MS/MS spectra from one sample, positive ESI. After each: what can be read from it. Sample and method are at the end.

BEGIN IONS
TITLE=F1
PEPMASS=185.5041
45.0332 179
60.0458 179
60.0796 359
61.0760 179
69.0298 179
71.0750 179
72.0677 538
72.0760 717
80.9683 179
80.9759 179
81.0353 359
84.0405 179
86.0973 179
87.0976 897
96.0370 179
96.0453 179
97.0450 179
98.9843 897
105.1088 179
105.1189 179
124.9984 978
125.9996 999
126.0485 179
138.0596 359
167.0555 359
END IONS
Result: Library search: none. No formula scored well. The spectrum may be mixed. Elutes at 7.4 min.

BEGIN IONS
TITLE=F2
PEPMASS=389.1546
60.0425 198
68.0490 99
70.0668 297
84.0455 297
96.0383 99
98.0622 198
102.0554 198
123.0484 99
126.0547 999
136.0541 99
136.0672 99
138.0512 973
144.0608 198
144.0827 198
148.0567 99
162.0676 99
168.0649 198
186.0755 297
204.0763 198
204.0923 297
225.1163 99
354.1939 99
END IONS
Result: Tentative composition C16H25N2O9+. This scan alone may not settle the call. Elutes at 7.4 min.
Assigned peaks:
186.0755 = C8H12NO4+
168.0649 = C8H10NO3+
126.0547 = C6H8NO2+
102.0554 = C4H8NO2+
84.0455 = C4H6NO+
68.0490 = C4H6N+

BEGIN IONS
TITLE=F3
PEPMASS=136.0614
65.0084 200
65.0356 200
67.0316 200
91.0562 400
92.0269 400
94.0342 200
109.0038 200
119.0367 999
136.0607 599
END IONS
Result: Ion formula C5H6N5+; adduct and structure open. This scan alone may not settle the call. Some main peaks are unassigned, so the spectrum may be mixed. Elutes at 7.4 min.

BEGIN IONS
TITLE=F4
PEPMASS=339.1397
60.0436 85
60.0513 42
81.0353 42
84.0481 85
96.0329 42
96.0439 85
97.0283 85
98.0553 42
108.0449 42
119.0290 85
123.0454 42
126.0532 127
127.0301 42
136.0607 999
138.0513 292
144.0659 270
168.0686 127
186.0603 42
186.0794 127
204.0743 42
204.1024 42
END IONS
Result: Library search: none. No formula scored well. Neutral losses: C8H13NO5 to 136.0607. By mass alone: 60.0436 C2H6NO+. Elutes at 7.4 min.

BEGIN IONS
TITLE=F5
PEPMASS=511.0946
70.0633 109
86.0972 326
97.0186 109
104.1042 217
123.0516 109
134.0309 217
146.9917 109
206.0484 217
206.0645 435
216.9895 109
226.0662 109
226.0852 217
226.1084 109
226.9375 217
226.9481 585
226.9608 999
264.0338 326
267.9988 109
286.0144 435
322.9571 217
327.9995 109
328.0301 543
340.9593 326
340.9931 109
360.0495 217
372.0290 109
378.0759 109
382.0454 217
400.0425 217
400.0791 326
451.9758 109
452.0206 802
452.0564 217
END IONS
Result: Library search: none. Candidate ion formulas, none certain: C14H26N4NaO11P2+ 0.52. If right, neutral C14H26N4O11P2, [M+Na]+. If C14H26N4NaO11P2+: assigned ions: 452.0564 C12H21N3NaO10P2+, 452.0206 C11H17N3NaO11P2+, 400.0791 C13H21N3NaO6P2+, 340.9593 C7H7N2O10P2+, 322.9571 C4H6N4NaO8P2+, 134.0309 C4H5N3NaO+, 86.0972 C5H12N+. Neutral losses: C3H9N to 452.0206. Elutes at 7.4 min.

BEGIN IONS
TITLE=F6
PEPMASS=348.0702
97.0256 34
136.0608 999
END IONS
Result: Tentatively adenosine 5'-monophosphate, Nc1ncnc2c1ncn2C1OC(COP(=O)(O)O)C(O)C1O or a related isomer (C10H14N5O7P, [M+H]+). Elutes at 7.4 min.
Possible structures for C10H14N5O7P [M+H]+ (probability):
adenosine 5'-monophosphate, Nc1ncnc2c1ncn2C1OC(COP(=O)(O)O)C(O)C1O (0.48)
none of these (0.52)

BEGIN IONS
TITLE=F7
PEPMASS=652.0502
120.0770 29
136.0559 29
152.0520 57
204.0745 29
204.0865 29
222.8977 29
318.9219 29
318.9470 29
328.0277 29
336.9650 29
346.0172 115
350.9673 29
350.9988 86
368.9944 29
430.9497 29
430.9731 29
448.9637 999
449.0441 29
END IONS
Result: Likely inorganic or metal-containing ion. Elutes at 7.4 min.

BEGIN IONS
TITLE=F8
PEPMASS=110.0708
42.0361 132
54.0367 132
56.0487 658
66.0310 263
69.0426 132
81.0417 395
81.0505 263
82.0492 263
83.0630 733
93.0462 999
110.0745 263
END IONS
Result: Ion formula C5H8N3+; adduct and structure open. This scan alone may not settle the call. Some main peaks are unassigned, so the spectrum may be mixed. Elutes at 7.4 min.

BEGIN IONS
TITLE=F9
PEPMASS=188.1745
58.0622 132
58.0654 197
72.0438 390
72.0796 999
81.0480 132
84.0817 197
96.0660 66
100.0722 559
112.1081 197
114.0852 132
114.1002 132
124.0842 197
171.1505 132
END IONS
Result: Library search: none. No formula scored well. By mass alone: 72.0796 C4H10N+, 72.0438 C3H6NO+, 58.0654 C3H8N+. Elutes at 7.4 min.

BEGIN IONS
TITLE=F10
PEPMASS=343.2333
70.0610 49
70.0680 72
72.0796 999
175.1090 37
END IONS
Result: Tentative composition C16H31N4O4+. This spectrum alone may not be enough to confirm it. Elutes at 7.4 min.
Assigned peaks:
72.0796 = C4H10N+

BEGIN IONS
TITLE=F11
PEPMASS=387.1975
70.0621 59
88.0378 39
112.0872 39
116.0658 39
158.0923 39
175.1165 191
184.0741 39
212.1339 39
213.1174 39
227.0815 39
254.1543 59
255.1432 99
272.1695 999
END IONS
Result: Tentatively aspartylprolylarginine, NC(N)=NCCCC(NC(=O)C1CCCN1C(=O)C(N)CC(=O)O)C(=O)O or a related isomer (C15H26N6O6, [M+H]+). Elutes at 7.4 min.
Possible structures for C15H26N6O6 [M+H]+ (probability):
aspartylprolylarginine, NC(N)=NCCCC(NC(=O)C1CCCN1C(=O)C(N)CC(=O)O)C(=O)O (0.51)
none of these (0.49)
Assigned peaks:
272.1695 = C11H22N5O3+ (loss of C4H5NO3)
255.1432 = C11H19N4O3+ (loss of C4H8N2O3)

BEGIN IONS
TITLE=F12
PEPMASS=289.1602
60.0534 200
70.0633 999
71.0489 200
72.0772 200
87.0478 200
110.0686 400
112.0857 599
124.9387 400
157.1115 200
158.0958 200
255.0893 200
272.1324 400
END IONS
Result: Ion formula C10H21N6O4+; adduct and structure open. This scan alone may not settle the call. Elutes at 7.4 min.

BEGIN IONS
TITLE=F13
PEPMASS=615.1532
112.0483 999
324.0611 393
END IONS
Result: Ion formula C20H32N4O16P+; adduct and structure open. Elutes at 7.5 min.

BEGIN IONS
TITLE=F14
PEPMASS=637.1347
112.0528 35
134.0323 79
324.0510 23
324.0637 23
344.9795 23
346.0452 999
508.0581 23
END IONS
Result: [M+Na]+ of C20H31N4O16P; best candidate, uncertain: CMP-N-acetyl-beta-neuraminate, CC(=O)NC1C(O)CC(OP(=O)(O)OCC2OC(n3ccc(N)nc3=O)C(O)C2O)(C(=O)O)OC1C(O)C(O)CO. This ion alone may not settle the call. Elutes at 7.5 min.
Assigned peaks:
134.0323 = C4H5N3NaO+

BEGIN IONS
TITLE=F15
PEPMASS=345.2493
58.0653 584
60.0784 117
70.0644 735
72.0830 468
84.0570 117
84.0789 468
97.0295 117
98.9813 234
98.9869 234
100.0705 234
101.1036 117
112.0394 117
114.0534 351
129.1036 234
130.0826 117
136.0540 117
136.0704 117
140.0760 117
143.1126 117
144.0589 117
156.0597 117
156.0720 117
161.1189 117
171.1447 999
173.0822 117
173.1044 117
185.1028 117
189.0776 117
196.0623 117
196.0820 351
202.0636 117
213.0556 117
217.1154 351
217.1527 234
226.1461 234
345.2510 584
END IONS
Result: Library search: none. No formula scored well. By mass alone: 112.0394 C5H6NO2+, 97.0295 C5H5O2+, 70.0644 C4H8N+, 58.0653 C3H8N+. The spectrum may be mixed. Elutes at 7.5 min.

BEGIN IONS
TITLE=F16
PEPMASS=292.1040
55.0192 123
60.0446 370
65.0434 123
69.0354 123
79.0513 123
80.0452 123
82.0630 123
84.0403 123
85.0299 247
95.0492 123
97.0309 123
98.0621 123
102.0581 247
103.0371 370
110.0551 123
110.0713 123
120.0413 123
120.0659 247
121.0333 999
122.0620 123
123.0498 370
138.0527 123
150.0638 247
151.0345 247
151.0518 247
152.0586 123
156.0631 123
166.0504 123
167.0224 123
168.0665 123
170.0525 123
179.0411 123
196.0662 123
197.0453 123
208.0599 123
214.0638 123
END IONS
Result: Ion formula C11H18NO8+; adduct and structure open. This scan alone may not settle the call. Some main peaks are unassigned, so the spectrum may be mixed. Elutes at 7.5 min.

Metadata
Source: Homo sapiens
Acquired on: ABI Sciex 6600 TripleTOF
Material: Cultured cells
Genotype: wild type
Strain: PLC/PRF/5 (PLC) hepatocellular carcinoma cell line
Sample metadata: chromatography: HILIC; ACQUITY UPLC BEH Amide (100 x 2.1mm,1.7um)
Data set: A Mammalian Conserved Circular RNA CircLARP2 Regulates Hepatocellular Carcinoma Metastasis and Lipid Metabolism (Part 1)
